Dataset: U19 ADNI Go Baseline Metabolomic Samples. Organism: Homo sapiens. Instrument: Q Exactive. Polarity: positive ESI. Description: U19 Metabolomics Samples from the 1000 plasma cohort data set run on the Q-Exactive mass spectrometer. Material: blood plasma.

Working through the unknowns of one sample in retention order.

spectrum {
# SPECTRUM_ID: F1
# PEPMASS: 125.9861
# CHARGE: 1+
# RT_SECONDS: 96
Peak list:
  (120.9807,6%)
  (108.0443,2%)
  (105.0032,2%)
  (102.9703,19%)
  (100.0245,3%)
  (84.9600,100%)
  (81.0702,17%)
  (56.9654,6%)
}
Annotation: Reads as calcium adduct ion (CaC3H4NO2+).

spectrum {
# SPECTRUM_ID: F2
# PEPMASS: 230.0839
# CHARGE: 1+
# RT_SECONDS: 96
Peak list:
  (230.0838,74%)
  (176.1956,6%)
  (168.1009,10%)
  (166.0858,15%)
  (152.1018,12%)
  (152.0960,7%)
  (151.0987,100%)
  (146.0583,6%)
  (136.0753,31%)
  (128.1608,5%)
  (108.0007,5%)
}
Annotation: [M+H]+ of C10H15NO3S; best candidate, uncertain: 4-methoxy-3,5-dimethyl-2-(methylsulfonylmethyl)pyridine, COc1c(C)cnc(CS(C)(=O)=O)c1C.
Peak formulas, by exact mass: 230.0838 C10H16NO3S+ precursor; 168.1009 C9H14NO2+ (CH2OS lost); 166.0858 C9H12NO2+ (CH4OS lost); 151.0987 C9H13NO+•; 136.0753 C8H10NO+ (C2H6O2S lost)
Chance of each structure for C10H15NO3S [M+H]+: 4-methoxy-3,5-dimethyl-2-(methylsulfonylmethyl)pyridine, COc1c(C)cnc(CS(C)(=O)=O)c1C 0.66; other 0.34

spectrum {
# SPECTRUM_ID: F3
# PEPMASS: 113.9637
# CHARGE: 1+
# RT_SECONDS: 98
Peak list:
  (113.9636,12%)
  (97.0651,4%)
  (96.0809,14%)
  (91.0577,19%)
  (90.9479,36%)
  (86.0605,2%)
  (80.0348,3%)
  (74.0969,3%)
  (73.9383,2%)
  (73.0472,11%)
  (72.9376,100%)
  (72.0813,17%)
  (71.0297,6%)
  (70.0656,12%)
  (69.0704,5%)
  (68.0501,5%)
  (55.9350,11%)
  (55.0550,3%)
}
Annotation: Reads as iron adduct ion (FeC2H4NO+).

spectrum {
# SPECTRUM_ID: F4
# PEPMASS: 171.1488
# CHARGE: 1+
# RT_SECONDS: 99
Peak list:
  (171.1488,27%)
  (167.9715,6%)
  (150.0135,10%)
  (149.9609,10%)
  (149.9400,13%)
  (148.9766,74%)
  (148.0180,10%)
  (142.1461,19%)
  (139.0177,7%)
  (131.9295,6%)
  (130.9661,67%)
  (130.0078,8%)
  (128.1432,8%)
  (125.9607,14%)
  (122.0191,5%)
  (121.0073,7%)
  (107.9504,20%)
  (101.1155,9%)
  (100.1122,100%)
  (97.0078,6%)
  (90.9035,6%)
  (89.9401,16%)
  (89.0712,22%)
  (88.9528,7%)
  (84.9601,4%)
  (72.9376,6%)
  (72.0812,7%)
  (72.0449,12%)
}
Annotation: C9H19N2O+; most likely C9H18N2O as [M+H]+. No structure assigned. Some main peaks are unassigned, so the spectrum may be mixed.

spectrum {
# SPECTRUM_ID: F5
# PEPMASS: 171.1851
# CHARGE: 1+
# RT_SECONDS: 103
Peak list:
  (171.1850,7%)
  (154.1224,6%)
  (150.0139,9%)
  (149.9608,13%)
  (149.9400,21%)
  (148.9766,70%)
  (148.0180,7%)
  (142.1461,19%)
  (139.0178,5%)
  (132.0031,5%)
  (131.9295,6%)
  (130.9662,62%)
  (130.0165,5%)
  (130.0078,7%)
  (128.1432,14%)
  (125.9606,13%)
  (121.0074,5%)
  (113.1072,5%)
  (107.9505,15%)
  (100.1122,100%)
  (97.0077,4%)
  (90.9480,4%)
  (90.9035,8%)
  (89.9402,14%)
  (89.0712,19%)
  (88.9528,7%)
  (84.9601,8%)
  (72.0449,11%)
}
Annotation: C10H23N2+; most likely C10H22N2 as [M+H]+. No structure assigned. Some main peaks are unassigned, so the spectrum may be mixed.

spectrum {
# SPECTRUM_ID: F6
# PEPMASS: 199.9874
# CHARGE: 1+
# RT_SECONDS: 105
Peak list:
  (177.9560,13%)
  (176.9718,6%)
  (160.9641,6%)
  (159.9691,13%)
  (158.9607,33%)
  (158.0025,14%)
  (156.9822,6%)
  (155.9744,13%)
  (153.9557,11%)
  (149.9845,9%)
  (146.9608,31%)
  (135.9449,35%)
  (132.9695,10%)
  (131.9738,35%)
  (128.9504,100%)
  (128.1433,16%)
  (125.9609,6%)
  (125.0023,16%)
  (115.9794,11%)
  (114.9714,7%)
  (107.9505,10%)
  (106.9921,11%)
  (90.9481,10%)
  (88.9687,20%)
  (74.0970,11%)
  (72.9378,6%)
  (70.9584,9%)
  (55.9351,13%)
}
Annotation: Likely inorganic or metal-containing ion.

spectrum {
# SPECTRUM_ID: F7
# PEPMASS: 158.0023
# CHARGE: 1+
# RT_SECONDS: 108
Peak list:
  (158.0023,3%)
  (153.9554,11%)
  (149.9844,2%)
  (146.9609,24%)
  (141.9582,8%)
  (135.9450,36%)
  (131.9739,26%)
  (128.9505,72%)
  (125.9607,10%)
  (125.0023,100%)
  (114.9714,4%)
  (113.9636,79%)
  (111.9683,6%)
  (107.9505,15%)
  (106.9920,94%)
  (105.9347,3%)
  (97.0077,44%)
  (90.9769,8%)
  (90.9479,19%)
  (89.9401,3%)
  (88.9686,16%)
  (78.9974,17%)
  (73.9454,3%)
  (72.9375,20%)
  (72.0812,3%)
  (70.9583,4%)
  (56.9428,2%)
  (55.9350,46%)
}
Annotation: Likely inorganic or metal-containing ion. A better scan would help confirm this.

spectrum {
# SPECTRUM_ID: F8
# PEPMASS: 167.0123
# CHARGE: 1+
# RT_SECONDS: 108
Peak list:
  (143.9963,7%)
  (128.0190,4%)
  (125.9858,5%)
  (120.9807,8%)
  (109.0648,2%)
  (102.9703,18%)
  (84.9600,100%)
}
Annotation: Likely inorganic or metal-containing ion.

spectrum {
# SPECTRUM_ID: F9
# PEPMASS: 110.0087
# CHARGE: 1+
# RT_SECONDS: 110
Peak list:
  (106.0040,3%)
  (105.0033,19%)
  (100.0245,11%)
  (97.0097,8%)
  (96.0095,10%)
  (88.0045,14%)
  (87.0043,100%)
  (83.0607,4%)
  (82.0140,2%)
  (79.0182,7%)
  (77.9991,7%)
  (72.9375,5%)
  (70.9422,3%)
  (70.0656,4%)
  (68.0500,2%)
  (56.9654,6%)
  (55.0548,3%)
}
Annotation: Reads as magnesium adduct ion (MgC3H4NO2+).

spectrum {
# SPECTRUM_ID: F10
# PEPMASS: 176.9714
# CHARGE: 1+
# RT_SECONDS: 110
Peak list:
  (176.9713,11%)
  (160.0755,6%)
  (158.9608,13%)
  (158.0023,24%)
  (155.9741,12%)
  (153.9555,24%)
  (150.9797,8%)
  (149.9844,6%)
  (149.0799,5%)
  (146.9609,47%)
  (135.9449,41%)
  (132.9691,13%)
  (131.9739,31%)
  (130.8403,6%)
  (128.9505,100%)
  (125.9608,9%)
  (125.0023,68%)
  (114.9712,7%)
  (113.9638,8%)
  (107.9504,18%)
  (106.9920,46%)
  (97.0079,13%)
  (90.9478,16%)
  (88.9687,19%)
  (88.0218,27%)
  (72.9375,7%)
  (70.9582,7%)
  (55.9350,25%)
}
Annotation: Likely inorganic or metal-containing ion.

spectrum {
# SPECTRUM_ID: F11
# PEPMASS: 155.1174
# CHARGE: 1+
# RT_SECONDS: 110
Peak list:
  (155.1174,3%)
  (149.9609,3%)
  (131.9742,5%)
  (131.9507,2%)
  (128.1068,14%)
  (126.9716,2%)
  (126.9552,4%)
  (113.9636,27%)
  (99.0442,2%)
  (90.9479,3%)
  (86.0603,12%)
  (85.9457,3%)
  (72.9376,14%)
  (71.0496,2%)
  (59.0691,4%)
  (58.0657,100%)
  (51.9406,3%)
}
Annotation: C8H15N2O+; most likely C8H14N2O as [M+H]+. No structure assigned.
Peak formulas, by exact mass: 155.1174 C8H15N2O+ precursor; 128.1068 C7H14NO+ (HCN lost); 86.0603 C4H8NO+ (C4H7N lost); 58.0657 C3H8N+ (C5H7NO lost)
Chance of each structure for C8H14N2O [M+H]+: N-(2-cyanopropan-2-yl)-2-methylpropanamide, CC(C)C(=O)NC(C)(C)C#N 0.09; N-(1-cyanopropyl)butanamide, CCCC(=O)NC(C#N)CC 0.07; N-(1-cyanopropyl)-2-methylpropanamide, CCC(C#N)NC(=O)C(C)C 0.06; other 0.78

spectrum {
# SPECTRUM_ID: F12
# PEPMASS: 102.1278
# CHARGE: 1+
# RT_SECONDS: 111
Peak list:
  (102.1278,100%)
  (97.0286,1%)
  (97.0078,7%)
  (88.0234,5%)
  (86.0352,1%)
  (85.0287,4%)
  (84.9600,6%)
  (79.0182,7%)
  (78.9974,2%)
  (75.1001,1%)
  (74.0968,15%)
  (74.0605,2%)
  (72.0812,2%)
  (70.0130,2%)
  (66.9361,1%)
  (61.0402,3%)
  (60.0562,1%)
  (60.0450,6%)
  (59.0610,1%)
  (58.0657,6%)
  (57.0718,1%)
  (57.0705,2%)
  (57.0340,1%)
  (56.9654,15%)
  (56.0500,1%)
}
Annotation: [M+H]+ of C6H15N; best candidate, uncertain: Triethylamine, CCN(CC)CC.

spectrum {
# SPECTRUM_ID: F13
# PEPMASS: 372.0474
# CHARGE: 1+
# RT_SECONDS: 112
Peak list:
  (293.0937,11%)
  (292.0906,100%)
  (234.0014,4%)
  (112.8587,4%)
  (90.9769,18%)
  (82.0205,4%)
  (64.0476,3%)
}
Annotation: C12H11N7NaO4S+; most likely C12H11N7O4S as [M+Na]+. No structure assigned.
Peak formulas, by exact mass: 292.0906 C12H11N7NaO+ (SO3 lost)
Chance of each structure for C12H11N7O4S [M+Na]+: Hydroxytriamterene sulfate, Nc1nc(N)c2nc(-c3ccc(OS(=O)(=O)O)cc3)c(N)nc2n1 0.39; other 0.61

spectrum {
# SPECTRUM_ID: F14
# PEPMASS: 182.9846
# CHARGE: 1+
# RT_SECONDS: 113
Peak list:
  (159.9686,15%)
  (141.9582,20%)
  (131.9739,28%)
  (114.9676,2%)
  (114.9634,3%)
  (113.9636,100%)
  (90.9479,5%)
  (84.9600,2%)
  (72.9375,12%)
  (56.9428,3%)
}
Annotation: Likely inorganic or metal-containing ion.

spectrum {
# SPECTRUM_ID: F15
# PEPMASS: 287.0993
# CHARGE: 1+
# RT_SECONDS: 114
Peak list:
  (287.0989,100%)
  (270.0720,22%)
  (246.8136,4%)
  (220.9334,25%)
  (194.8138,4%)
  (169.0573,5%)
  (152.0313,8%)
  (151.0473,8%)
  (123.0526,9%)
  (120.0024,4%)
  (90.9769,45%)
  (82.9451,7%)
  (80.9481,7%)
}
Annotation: Phenylacetylglutamine, NC(=O)CCC(NC(=O)Cc1ccccc1)C(=O)O; C13H16N2O4, [M+Na]+. No standard was run.
